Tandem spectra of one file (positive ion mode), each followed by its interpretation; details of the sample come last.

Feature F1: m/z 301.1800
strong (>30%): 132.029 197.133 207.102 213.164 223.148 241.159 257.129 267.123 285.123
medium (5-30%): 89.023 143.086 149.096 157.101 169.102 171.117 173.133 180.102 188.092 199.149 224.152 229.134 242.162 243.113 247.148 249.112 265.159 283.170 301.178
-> Ion formula C19H25O3+; adduct and structure open. Confidence 0.92. Observed at 196 s.
Possible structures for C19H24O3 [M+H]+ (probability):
Cc1ccc2c(c1)C=CC(C)C2CCC1CC(O)CC(=O)O1 0.14
CC12CC3OC34C(CCC3=CC(=O)CCC34C)C1CCC2=O 0.07
none of these 0.79
Peak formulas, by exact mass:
89.023 = C3H5O3+
143.086 = C11H11+
149.096 = C10H13O+
157.101 = C12H13+
169.102 = C13H13+
171.117 = C13H15+
173.133 = C13H17+
197.133 = C15H17+
199.149 = C15H19+
207.102 = C12H15O3+
213.164 = C16H21+
223.148 = C17H19+
241.159 = C17H21O+
247.148 = C19H19+
265.159 = C19H21O+
283.170 = C19H23O2+
301.178 = C19H25O3+ precursor

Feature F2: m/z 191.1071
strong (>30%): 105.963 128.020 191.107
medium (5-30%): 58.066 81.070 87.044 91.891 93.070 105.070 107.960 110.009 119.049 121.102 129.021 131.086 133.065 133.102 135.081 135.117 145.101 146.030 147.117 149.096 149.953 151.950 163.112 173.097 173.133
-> Ion formula C12H15O2+; adduct and structure open. Some main peaks are unassigned, so the spectrum may be mixed. Observed at 196 s.

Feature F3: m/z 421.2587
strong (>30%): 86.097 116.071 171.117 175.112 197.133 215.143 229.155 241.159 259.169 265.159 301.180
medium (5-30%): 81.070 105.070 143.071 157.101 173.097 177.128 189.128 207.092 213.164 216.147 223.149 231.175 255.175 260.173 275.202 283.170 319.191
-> Neutral losses: C6H10O4 to 275.202. Small ions: 171.117 C13H15+, 157.101 C12H13+, 143.071 C7H11O3+, 116.071 C5H10NO2+, 105.070 C8H9+, 86.097 C5H12N+, 81.070 C6H9+. Observed at 197 s.

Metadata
Organism or sample type: Homo sapiens
MS platform: Q Exactive
Study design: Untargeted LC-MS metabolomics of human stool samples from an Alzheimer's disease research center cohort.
This injection: material: stool
Title: U19 Stanford ADRC Samples
Keywords: metabolomics, stool samples
